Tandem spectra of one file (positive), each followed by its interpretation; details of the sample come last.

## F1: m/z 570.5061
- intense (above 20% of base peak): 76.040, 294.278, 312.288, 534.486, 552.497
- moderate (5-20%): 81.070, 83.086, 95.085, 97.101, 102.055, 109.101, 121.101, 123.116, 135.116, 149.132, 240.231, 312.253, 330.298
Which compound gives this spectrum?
The ion is C34H68NO5+. (p = 0.99). Retention time: 22.9 min.
Peak formulas, by exact mass: 76.040: C2H6NO2+; 81.070: C6H9+; 83.086: C6H11+; 95.085: C7H11+; 97.101: C7H13+; 102.055: C4H8NO2+; 109.101: C8H13+; 121.101: C9H13+; 123.116: C9H15+; 135.116: C10H15+; 149.132: C11H17+; 240.231: C15H30NO+; 294.278: C19H36NO+; 312.253: C18H34NO3+; 330.298: C19H40NO3+; 534.486: C34H64NO3+ (2 H2O lost); 552.497: C34H66NO4+ (H2O lost)

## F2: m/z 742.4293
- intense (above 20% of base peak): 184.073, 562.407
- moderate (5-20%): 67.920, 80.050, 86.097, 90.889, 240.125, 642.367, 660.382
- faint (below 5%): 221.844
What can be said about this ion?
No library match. Formula: undetermined. Small ions: 86.097 C5H12N+, 80.050 C5H6N+. Retention time: 22.9 min.

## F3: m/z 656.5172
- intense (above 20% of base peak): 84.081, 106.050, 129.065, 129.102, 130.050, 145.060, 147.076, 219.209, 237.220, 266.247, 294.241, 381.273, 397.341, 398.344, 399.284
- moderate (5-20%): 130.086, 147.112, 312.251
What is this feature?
Likely formula C36H66N2O7 ([M+NH4]+, ion C36H70N3O7+). Likely class: Carboxylic acids and derivatives. (p = 0.95). Retention time: 22.9 min.
Peak formulas, by exact mass: 84.081: C5H10N+; 106.050: C3H8NO3+; 129.065: C5H9N2O2+; 129.102: C6H13N2O+; 130.050: C5H8NO3+; 130.086: C6H12NO2+; 145.060: C5H9N2O3+; 147.076: C5H11N2O3+; 147.112: C6H15N2O2+; 237.220: C16H29O+; 266.247: C17H32NO+; 294.241: C18H32NO2+; 381.273: C21H37N2O4+; 397.341: C23H45N2O3+; 399.284: C21H39N2O5+
Chance of each structure for C36H66N2O7 [M+NH4]+: CC(C)CCCCCCCC=CCCC(=O)OC(CCCCCCCCCCC(C)C)CC(=O)NCC(=O)NC(CO)C(=O)O 0.19; CCCCCC=CCCCCCCCC(=O)OC(CCCCCCCC)CCCCCCC(=O)NCC(=O)NC(CO)C(=O)O 0.07; CCCCCC=CCCCCCCCC(=O)OC(CCCCCCC)CCCCCCCC(=O)NCC(=O)NC(CO)C(=O)O (in silico) 0.03; something else 0.71

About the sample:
Source: Aquimarina amphilecti
Instrument: Q Exactive Plus
Preparation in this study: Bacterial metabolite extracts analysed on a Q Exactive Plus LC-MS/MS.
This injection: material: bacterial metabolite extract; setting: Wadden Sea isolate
Data set: microbeMASST submission MPI Bremen
Tags: Bacteria, Metabolite extract
